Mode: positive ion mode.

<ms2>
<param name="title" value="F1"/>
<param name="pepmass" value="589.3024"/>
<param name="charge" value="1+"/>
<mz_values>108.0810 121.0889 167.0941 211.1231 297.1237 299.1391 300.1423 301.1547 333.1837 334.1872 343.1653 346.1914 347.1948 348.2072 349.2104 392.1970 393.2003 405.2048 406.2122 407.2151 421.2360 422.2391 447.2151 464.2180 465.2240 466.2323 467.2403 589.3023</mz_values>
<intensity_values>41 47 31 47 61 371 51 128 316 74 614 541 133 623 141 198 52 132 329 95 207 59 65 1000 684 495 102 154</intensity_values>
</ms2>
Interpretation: Ion C33H41N4O6+, likely [M+H]+ of C33H40N4O6; structure open. Confidence 0.85. It comes off at 222 s.
Ranked candidates for C33H40N4O6 [M+H]+: 0.13 CC=C1C(=CC2=NC(=Cc3[nH]c(CC4NC(=O)C(CC)=C4C)c(C)c3CCC(=O)O)C(CCC(=O)O)=C2C)NC(=O)C1C (in silico); 0.87 not listed
Fragment ions: 108.0810 C7H10N+; 211.1231 C14H15N2+; 297.1237 C17H17N2O3+; 299.1391 C17H19N2O3+; 301.1547 C17H21N2O3+; 333.1837 C21H23N3O+•; 343.1653 C19H23N2O4+; 346.1914 C22H24N3O+; 348.2072 C22H26N3O+; 392.1970 C23H26N3O3+; 405.2048 C24H27N3O3+•; 406.2122 C24H28N3O3+; 421.2360 C25H31N3O3+•; 464.2180 C26H30N3O5+; 589.3023 C33H41N4O6+ precursor

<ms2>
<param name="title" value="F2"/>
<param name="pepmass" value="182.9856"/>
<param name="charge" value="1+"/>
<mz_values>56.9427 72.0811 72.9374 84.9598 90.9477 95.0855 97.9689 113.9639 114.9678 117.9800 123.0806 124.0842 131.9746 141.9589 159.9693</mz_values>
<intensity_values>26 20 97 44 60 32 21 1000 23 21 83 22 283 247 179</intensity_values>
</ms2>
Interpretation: Likely inorganic or metal-containing ion. Confidence 0.80. It comes off at 215 s.

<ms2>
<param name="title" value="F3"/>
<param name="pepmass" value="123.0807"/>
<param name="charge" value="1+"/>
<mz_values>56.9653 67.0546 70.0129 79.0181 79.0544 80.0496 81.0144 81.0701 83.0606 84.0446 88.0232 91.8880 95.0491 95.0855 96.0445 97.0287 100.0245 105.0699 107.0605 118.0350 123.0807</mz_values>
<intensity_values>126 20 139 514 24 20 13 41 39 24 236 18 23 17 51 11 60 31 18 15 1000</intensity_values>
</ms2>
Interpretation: Ion C8H11O+, likely [M+H]+ of C8H10O; structure open. It comes off at 221 s.

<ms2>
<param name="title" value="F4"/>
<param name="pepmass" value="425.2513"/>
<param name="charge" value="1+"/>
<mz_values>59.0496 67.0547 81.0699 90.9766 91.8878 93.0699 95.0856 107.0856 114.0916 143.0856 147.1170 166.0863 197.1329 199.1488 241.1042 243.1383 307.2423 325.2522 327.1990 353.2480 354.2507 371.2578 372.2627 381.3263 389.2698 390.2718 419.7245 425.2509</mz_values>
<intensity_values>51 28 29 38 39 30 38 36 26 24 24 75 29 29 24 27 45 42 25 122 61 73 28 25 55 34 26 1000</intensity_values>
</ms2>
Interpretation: Small ions: 147.1170 C11H15+, 143.0856 C11H11+, 114.0916 C6H12NO+, 107.0856 C8H11+, 95.0856 C7H11+, 93.0699 C7H9+, 81.0699 C6H9+, 67.0547 C5H7+, 59.0496 C3H7O+. It comes off at 220 s.

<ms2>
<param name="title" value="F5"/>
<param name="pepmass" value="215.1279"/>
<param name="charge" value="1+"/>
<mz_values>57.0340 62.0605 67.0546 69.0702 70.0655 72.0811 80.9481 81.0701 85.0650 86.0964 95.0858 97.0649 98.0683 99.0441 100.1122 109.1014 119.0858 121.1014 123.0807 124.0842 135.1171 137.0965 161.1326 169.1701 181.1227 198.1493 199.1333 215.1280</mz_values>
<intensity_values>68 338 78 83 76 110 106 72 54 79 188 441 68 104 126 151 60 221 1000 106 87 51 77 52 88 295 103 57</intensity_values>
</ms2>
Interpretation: Ion C11H19O4+, likely [M+H]+ of C11H18O4; structure open. A better scan would help confirm this. Confidence 0.84. It comes off at 212 s.
Fragment ions: 57.0340 C3H5O+; 67.0546 C5H7+; 69.0702 C5H9+; 81.0701 C6H9+; 85.0650 C5H9O+; 95.0858 C7H11+; 97.0649 C6H9O+; 99.0441 C5H7O2+; 109.1014 C8H13+; 119.0858 C9H11+; 121.1014 C9H13+; 123.0807 C8H11O+; 135.1171 C10H15+; 137.0965 C9H13O+; 215.1280 C11H19O4+ precursor

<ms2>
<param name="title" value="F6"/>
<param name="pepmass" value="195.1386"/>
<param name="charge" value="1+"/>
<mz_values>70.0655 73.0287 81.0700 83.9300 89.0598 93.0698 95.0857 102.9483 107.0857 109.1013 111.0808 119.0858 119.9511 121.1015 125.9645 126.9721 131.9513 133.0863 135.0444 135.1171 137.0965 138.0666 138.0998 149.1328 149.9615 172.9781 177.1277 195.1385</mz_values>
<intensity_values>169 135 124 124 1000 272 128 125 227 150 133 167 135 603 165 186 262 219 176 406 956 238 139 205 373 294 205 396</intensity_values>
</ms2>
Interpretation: Precursor loses H2O to 177.1277, CH2O2 to 149.1328, C2H4O2 to 135.1171. Small ions: 149.1328 C11H17+, 138.0666 C6H8N3O+, 137.0965 C9H13O+, 135.1171 C10H15+, 121.1015 C9H13+, 119.0858 C9H11+, 111.0808 C7H11O+, 109.1013 C8H13+, 107.0857 C8H11+, 95.0857 C7H11+, 93.0698 C7H9+, 89.0598 C4H9O2+, 81.0700 C6H9+, 73.0287 C3H5O2+. Possible markers: 89.0598 (polyethylene glycol unit). It comes off at 216 s.

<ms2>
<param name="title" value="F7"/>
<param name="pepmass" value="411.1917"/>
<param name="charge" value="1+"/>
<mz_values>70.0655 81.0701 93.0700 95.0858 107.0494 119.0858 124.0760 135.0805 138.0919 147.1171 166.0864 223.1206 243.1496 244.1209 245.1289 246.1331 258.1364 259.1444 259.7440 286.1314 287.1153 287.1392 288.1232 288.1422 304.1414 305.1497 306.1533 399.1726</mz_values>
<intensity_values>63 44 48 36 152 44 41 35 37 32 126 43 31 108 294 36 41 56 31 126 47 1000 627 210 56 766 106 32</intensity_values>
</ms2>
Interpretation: Formula candidates: C23H27N2O5+ (score 0.87, explains 90%). Top candidate: [M+H]+ of C23H26N2O5. Assuming C23H27N2O5+: main product ions: 305.1497 C16H21N2O4+, 288.1232 C16H18NO4+, 287.1392 C16H19N2O3+, 259.1444 C15H19N2O2+, 245.1289 C14H17N2O2+, 166.0864 C9H12NO2+, 124.0760 C7H10NO+, 119.0858 C9H11+, 107.0494 C7H7O+, 93.0700 C7H9+, 81.0701 C6H9+, 70.0655 C4H8N+. It comes off at 215 s.

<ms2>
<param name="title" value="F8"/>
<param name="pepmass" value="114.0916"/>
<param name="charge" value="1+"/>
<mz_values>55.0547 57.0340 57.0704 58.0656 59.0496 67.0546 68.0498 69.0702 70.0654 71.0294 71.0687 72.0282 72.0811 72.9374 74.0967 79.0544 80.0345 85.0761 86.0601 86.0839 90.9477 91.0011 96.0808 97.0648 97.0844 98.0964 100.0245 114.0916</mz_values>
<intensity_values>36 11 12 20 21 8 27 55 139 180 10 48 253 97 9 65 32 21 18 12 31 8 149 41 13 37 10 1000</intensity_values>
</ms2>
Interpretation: Ion C6H12NO+, likely [M+H]+ of C6H11NO; structure open. Confidence 0.85. It comes off at 218 s.
Ranked candidates for C6H11NO [M+H]+: 0.08 3-iminohexan-2-one, CCCC(=N)C(C)=O; 0.05 2-Acetylpyrrolidine, CC(=O)C1CCCN1; 0.03 5-iminohexan-2-one, CC(=N)CCC(C)=O; 0.84 not listed
Fragment ions: 55.0547 C4H7+; 57.0340 C3H5O+; 57.0704 C4H9+; 58.0656 C3H8N+; 59.0496 C3H7O+; 68.0498 C4H6N+; 69.0702 C5H9+; 70.0654 C4H8N+; 72.0811 C4H10N+; 79.0544 C6H7+; 86.0601 C4H8NO+; 96.0808 C6H10N+; 97.0648 C6H9O+; 114.0916 C6H12NO+ precursor

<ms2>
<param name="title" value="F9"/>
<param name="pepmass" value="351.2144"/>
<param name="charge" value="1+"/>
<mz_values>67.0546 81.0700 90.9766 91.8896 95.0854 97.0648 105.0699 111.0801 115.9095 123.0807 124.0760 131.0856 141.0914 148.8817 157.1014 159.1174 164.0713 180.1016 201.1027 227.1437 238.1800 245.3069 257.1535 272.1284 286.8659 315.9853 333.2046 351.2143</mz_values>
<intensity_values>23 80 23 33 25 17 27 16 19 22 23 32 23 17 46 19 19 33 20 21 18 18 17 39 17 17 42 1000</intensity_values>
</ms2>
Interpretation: A weak lead: FA 18:2;O3, C18H32O5, [M+Na]+. Another ion of the same compound would help confirm this. Confidence 0.61. It comes off at 221 s.
Fragment ions: 67.0546 C5H7+; 81.0700 C6H9+; 95.0854 C7H11+; 97.0648 C6H9O+; 105.0699 C8H9+; 111.0801 C7H11O+; 123.0807 C8H11O+; 131.0856 C10H11+; 141.0914 C8H13O2+; 157.1014 C12H13+; 159.1174 C12H15+; 227.1437 C16H19O+; 333.2046 C18H30NaO4+; 351.2143 C18H32NaO5+ precursor

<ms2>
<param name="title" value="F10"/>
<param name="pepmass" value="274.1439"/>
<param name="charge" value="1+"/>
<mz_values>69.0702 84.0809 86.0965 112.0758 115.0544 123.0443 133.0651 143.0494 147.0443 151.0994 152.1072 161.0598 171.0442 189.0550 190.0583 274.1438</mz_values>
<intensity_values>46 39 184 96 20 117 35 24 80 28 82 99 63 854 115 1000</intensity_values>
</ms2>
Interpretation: Tentatively O=C(C=CC=Cc1ccc(O)c(O)c1)N1CCCCC1 (C16H19NO3, [M+H]+). Class: Piperidines. Confidence 0.66. It comes off at 218 s.
Ranked candidates for C16H19NO3 [M+H]+: 0.66 O=C(C=CC=Cc1ccc(O)c(O)c1)N1CCCCC1; 0.34 not listed
Fragment ions: 69.0702 C5H9+; 84.0809 C5H10N+; 86.0965 C5H12N+; 112.0758 C6H10NO+; 123.0443 C7H7O2+; 133.0651 C9H9O+; 147.0443 C9H7O2+; 152.1072 C9H14NO+; 161.0598 C10H9O2+; 171.0442 C11H7O2+; 189.0550 C11H9O3+; 274.1438 C16H20NO3+ precursor

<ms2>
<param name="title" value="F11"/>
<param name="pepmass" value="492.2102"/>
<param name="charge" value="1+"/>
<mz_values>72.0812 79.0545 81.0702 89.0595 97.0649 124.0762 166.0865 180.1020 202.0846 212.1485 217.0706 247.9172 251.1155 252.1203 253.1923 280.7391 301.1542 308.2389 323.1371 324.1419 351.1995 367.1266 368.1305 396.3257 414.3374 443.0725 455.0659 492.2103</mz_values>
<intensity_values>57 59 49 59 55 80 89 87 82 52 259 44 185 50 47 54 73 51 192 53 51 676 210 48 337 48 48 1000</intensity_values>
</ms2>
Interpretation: Ion formula probably C25H31N3NaO6+. Confidence 0.54. It comes off at 212 s.
Fragment ions: 72.0812 C4H10N+; 79.0545 C6H7+; 81.0702 C6H9+; 97.0649 C6H9O+; 124.0762 C7H10NO+; 166.0865 C9H12NO2+; 180.1020 C10H14NO2+; 202.0846 C10H13NNaO2+; 217.0706 C9H13O6+; 251.1155 C14H16N2NaO+; 301.1542 C17H21N2O3+; 323.1371 C17H20N2NaO3+; 367.1266 C18H20N2NaO5+; 492.2103 C25H31N3NaO6+ precursor

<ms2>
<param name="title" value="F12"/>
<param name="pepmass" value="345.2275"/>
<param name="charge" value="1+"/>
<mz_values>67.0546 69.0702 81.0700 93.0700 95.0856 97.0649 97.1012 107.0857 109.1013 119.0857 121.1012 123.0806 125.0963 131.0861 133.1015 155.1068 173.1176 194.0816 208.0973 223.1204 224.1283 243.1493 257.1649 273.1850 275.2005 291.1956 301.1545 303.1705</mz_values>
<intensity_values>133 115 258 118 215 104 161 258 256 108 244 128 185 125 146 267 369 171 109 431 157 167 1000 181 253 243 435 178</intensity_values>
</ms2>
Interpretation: Ion C18H33O6+, likely [M+H]+ of C18H32O6; structure open. A better scan would help confirm this. Confidence 0.90. It comes off at 220 s.
Ranked candidates for C18H32O6 [M+H]+: 0.12 delta14-9-PhytoF, CCC(O)C=CC(O)C1CC(O)C(CCCCCCCC(=O)O)O1; 0.07 FA 18:2+4O, CCC(O)C1CC(O)C(C=CC(O)CCCCCCCC(=O)O)O1; 0.05 delta10-13-PhytoF, CCC1OC(C(O)C=CC(O)CCCCCCCC(=O)O)CC1O; 0.03 delta14-10-PhytoF, CCC(O)C=CC1OC(C(O)CCCCCCCC(=O)O)CC1O; 0.73 not listed
Fragment ions: 67.0546 C5H7+; 69.0702 C5H9+; 81.0700 C6H9+; 93.0700 C7H9+; 95.0856 C7H11+; 97.0649 C6H9O+; 97.1012 C7H13+; 107.0857 C8H11+; 109.1013 C8H13+; 119.0857 C9H11+; 121.1012 C9H13+; 123.0806 C8H11O+; 125.0963 C8H13O+; 131.0861 C10H11+; 133.1015 C10H13+; 155.1068 C9H15O2+; 173.1176 C9H17O3+; 273.1850 C18H25O2+; 291.1956 C18H27O3+

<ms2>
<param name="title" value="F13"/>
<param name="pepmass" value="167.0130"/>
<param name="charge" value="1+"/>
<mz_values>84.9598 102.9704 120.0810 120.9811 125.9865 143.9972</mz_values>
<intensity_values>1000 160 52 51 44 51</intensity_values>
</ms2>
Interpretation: Likely inorganic or metal-containing ion. Confidence 0.80. It comes off at 211 s.

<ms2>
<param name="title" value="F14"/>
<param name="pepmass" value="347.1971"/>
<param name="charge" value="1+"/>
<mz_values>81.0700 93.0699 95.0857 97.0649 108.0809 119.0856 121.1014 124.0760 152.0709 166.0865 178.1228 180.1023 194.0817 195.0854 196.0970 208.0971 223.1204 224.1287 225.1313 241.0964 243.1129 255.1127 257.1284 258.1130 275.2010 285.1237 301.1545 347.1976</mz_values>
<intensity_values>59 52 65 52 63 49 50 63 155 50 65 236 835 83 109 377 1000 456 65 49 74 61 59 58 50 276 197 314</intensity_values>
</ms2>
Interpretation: Ion formula probably C19H27N2O4+. A better scan would help confirm this. Confidence 0.60. It comes off at 215 s.
Fragment ions: 81.0700 C6H9+; 93.0699 C7H9+; 95.0857 C7H11+; 97.0649 C6H9O+; 108.0809 C7H10N+; 119.0856 C9H11+; 121.1014 C9H13+; 124.0760 C7H10NO+; 152.0709 C8H10NO2+; 166.0865 C9H12NO2+; 178.1228 C11H16NO+; 180.1023 C10H14NO2+; 194.0817 C10H12NO3+; 196.0970 C10H14NO3+; 208.0971 C11H14NO3+; 223.1204 C12H17NO3+•; 224.1287 C12H18NO3+; 243.1129 C14H15N2O2+; 257.1284 C15H17N2O2+; 258.1130 C15H16NO3+; 275.2010 C18H27O2+; 285.1237 C16H17N2O3+; 301.1545 C17H21N2O3+; 347.1976 C19H27N2O4+ precursor

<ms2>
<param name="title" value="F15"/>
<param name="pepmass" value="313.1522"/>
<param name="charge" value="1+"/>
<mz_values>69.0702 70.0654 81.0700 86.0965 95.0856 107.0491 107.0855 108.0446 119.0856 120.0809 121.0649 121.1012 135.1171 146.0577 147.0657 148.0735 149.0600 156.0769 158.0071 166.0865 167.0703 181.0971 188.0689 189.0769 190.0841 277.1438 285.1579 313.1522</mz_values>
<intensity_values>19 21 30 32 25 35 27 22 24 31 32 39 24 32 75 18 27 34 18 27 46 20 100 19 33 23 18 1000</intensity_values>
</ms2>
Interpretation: Ion formula probably C16H22N2NaO3+. Confidence 0.64. It comes off at 211 s.
Ranked candidates for C16H22N2O3 [M+Na]+: 0.21 COc1ccc(CC2CNC(=O)N2)cc1OC1CCCC1; 0.79 not listed
Fragment ions: 69.0702 C5H9+; 70.0654 C4H8N+; 81.0700 C6H9+; 86.0965 C5H12N+; 95.0856 C7H11+; 107.0491 C7H7O+; 107.0855 C8H11+; 108.0446 C6H6NO+; 119.0856 C9H11+; 120.0809 C8H10N+; 121.0649 C8H9O+; 121.1012 C9H13+; 135.1171 C10H15+; 146.0577 C7H9NNaO+; 148.0735 C7H11NNaO+; 149.0600 C9H9O2+; 166.0865 C9H12NO2+; 167.0703 C9H11O3+; 181.0971 C9H13N2O2+; 188.0689 C9H11NNaO2+; 189.0769 C9H12NNaO2+•; 190.0841 C9H13NNaO2+; 285.1579 C15H22N2NaO2+; 313.1522 C16H22N2NaO3+ precursor

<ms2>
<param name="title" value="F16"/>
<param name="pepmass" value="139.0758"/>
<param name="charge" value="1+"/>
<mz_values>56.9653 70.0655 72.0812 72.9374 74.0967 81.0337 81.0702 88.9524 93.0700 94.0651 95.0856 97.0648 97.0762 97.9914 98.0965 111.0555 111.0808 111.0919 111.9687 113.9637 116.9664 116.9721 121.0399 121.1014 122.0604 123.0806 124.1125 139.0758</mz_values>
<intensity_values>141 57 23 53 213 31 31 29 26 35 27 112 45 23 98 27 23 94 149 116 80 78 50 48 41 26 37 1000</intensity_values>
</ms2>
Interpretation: Precursor loses CO to 111.0808, C2H2O to 97.0648, CO2 to 95.0856, CH2O2 to 93.0700. Small ions: 123.0806 C8H11O+, 111.0808 C7H11O+, 111.0555 C5H7N2O+, 97.0762 C5H9N2+, 97.0648 C6H9O+, 95.0856 C7H11+, 94.0651 C6H8N+, 93.0700 C7H9+, 81.0702 C6H9+, 81.0337 C5H5O+, 74.0967 C4H12N+, 70.0655 C4H8N+. Possible markers: 70.0655 (proline immonium). It comes off at 209 s.

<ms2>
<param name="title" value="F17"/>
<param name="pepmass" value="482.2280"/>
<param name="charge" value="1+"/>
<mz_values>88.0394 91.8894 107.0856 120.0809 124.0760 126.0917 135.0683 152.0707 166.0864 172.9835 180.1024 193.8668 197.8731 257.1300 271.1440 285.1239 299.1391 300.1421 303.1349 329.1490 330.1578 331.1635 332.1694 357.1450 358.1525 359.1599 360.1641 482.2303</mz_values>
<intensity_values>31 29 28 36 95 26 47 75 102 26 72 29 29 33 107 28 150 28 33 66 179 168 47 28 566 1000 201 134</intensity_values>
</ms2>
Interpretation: Ion C26H32N3O6+, likely [M+H]+ of C26H31N3O6; structure open. Class: Tetrapyrroles and derivatives. Confidence 0.78. It comes off at 217 s.
Fragment ions: 124.0760 C7H10NO+; 152.0707 C8H10NO2+; 166.0864 C9H12NO2+; 180.1024 C10H14NO2+; 271.1440 C16H19N2O2+; 299.1391 C17H19N2O3+; 329.1490 C18H21N2O4+; 330.1578 C18H22N2O4+•; 358.1525 C19H22N2O5+•; 359.1599 C19H23N2O5+; 482.2303 C26H32N3O6+ precursor

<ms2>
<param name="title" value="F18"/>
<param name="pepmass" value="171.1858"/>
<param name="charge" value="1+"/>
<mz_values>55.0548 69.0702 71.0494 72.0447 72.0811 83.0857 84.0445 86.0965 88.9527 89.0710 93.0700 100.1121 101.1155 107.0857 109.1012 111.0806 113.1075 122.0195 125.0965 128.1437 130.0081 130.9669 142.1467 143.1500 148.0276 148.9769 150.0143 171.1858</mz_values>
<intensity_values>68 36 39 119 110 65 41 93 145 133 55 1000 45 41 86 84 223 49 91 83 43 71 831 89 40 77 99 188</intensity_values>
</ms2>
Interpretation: Ion C10H23N2+, likely [M+H]+ of C10H22N2; structure open. Confidence 0.87. It comes off at 211 s.
Ranked candidates for C10H22N2 [M+H]+: 0.15 N,N,N',N'-tetraethylethene-1,2-diamine, CCN(C=CN(CC)CC)CC; 0.85 not listed
Fragment ions: 55.0548 C4H7+; 72.0811 C4H10N+; 83.0857 C6H11+; 86.0965 C5H12N+; 93.0700 C7H9+; 100.1121 C6H14N+; 113.1075 C6H13N2+; 128.1437 C8H18N+; 171.1858 C10H23N2+ precursor

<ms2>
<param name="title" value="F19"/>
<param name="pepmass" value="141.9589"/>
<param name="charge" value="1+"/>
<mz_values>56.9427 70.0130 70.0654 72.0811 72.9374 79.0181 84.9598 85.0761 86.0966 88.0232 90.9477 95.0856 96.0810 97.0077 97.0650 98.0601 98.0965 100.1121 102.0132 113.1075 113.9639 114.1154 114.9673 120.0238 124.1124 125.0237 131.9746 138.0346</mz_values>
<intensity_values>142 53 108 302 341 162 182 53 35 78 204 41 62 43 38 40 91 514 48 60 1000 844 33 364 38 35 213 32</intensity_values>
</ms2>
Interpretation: Probably not a sample metabolite as such: iron adduct ion, FeC3H4NO2+. A better scan would help confirm this. Confidence 0.95. It comes off at 218 s.
